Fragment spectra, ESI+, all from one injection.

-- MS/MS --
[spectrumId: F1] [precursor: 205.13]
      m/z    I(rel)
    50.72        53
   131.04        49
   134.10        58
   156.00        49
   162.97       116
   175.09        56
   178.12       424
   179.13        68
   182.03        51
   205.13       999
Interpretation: Composition C10H18N2NaO+; not identified further. This scan alone may not settle the call. Retention 3.1 min.

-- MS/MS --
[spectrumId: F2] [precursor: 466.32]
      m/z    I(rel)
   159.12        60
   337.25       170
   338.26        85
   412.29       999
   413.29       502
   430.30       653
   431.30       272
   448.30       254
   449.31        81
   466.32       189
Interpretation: Ion formula probably C26H44NO6+. This scan alone may not settle the call. Retention 3.2 min.

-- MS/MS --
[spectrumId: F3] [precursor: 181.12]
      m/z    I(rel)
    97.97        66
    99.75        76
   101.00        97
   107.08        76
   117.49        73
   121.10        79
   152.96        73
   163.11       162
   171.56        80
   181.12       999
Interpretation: Ion formula probably C11H17O2+. This scan alone may not settle the call. Retention 3.4 min.

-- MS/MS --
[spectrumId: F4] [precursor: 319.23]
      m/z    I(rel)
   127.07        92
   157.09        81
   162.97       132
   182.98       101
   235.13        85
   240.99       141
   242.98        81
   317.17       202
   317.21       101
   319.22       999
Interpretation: Ion formula probably C20H31O3+. This scan alone may not settle the call. Retention 3.7 min.

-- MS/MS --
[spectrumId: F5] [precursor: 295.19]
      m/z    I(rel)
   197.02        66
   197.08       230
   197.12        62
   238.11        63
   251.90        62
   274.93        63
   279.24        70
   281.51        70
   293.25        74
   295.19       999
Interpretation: Composition C17H27O4+; not identified further. This scan alone may not settle the call. Retention 5.3 min.

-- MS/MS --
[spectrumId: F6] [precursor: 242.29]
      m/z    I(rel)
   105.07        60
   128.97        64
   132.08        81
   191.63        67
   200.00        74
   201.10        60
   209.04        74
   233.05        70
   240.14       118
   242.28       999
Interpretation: Ion formula probably C16H36N+. This scan alone may not settle the call. Retention 5.9 min.

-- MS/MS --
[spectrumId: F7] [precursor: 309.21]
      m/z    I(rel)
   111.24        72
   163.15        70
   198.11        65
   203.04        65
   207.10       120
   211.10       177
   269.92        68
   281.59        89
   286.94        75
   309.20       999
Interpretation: Ion formula probably C16H30NaO4+. This scan alone may not settle the call. Retention 6.1 min.

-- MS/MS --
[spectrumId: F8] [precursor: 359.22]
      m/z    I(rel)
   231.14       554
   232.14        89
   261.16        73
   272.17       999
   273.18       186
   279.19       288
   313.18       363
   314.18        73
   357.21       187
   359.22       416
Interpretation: Ion formula probably C20H32NaO4+. This ion alone may not settle the call. Retention 7.1 min.

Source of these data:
Source: Cyanobacteria
Mass spectrometer: maXis
Preparation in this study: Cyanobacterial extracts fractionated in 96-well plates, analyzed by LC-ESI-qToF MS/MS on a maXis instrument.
This injection: method: LC-ESI-qToF MS/MS, maXis
Project: Cyanobacteria
Repository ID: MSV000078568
